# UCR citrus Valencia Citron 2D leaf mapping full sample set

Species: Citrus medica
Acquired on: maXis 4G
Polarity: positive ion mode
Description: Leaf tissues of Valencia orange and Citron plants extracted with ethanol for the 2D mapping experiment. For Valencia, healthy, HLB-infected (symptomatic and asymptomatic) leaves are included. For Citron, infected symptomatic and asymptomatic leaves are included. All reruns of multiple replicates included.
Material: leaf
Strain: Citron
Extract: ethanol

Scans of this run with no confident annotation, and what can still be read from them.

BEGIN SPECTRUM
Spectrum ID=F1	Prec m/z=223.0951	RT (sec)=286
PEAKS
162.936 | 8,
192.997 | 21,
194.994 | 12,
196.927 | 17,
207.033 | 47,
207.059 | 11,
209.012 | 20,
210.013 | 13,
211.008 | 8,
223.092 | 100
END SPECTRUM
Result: Reads as siloxane background ion. A better scan would help confirm this. (p = 0.93)

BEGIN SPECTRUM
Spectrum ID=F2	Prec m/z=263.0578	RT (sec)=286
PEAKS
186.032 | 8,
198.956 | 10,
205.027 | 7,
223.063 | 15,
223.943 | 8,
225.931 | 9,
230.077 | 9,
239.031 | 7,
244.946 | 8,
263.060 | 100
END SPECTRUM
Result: Reads as siloxane background ion. A better scan would help confirm this. (p = 0.93)

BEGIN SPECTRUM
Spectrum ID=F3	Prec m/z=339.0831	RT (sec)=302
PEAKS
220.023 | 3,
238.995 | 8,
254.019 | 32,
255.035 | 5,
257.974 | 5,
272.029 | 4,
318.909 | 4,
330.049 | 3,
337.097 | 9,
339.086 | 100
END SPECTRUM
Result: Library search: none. Tentative formulas, best first: C15H19N2O3S2+ (51% of fragment height).

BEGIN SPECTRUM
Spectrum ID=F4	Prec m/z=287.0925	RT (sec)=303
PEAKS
85.064 | 6 [C5H9O+],
123.114 | 1,
131.053 | 1,
147.028 | 1,
147.041 | 1,
201.999 | 1,
203.034 | 52 [C11H7O4+],
204.040 | 8,
252.093 | 2,
287.091 | 100 [C16H15O5+ precursor]
END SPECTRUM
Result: Likely Oxypeucedanin, CC1(C)OC1COc1c2ccoc2cc2oc(=O)ccc12 (C16H14O5, [M+H]+). (p = 0.84).
Ranked candidates for C16H14O5 [M+H]+: Oxypeucedanin, CC1(C)OC1COc1c2ccoc2cc2oc(=O)ccc12: 0.84; Pabulenol, C=C(C)C(O)COc1c2ccoc2cc2oc(=O)ccc12: 0.03; none of these: 0.13

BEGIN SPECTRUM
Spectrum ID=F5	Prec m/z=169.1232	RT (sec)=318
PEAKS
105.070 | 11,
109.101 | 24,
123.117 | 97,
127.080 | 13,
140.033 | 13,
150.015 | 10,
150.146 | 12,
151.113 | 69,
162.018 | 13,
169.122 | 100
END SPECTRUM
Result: Ion C10H17O2+, likely [M+H]+ of C10H16O2; structure open.

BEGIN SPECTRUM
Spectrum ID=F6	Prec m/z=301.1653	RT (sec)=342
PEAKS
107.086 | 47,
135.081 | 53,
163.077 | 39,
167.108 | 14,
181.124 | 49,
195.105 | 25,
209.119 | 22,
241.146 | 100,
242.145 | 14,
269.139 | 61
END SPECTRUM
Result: The ion is C15H25O6+. A better scan would help confirm this.

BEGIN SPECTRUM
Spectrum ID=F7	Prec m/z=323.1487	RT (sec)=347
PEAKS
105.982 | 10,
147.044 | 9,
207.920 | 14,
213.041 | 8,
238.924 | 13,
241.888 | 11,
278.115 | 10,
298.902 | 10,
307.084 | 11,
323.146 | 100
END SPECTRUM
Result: Ion formula probably C15H24NaO6+. Another ion of the same compound would help confirm this.

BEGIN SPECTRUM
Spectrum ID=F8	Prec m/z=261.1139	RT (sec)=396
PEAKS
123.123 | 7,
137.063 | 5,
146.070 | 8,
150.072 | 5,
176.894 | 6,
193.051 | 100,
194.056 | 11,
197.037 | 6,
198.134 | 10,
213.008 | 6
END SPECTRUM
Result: The ion is C15H17O4+. A better scan would help confirm this.

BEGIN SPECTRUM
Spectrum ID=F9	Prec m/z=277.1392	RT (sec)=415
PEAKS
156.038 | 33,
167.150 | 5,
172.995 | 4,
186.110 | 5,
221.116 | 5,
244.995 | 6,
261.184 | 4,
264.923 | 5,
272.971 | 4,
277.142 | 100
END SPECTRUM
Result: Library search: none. Formula: undetermined.

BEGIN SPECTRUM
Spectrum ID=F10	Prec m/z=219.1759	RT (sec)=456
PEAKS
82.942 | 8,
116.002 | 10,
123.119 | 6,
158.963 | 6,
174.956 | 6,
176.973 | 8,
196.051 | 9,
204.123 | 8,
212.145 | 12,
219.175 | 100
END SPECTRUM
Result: Ion formula probably C15H23O+. A better scan would help confirm this.

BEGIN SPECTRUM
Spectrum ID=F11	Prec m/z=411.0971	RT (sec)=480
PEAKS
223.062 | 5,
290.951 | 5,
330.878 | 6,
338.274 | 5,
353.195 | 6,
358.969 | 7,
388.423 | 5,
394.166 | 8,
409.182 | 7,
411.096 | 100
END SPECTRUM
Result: Ion formula probably C22H16N2NaO5+. A better scan would help confirm this.

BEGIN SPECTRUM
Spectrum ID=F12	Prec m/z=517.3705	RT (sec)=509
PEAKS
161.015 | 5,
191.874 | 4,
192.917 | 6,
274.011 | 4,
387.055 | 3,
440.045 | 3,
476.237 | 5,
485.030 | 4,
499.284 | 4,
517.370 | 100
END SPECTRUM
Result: The ion is C26H54NaO8+. Another ion of the same compound would help confirm this.

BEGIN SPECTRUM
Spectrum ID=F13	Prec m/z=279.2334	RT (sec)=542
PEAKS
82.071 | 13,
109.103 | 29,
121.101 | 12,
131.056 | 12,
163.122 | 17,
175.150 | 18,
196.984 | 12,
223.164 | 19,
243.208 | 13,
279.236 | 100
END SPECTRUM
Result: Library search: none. Formula: undetermined.

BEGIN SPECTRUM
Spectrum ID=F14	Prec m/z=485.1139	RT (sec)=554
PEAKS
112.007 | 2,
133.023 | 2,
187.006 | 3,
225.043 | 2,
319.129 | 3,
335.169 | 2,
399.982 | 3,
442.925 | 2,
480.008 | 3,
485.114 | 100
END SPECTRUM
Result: Ion formula probably C23H21F3N2NaO3S+. Another ion of the same compound would help confirm this.

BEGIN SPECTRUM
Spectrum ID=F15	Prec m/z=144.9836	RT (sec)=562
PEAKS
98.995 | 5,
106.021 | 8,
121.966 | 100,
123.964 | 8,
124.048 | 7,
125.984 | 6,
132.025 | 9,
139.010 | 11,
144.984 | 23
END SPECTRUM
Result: Ion formula probably C5H2N2NaS+. A better scan would help confirm this. Much of the strong signal is not assigned to this ion.
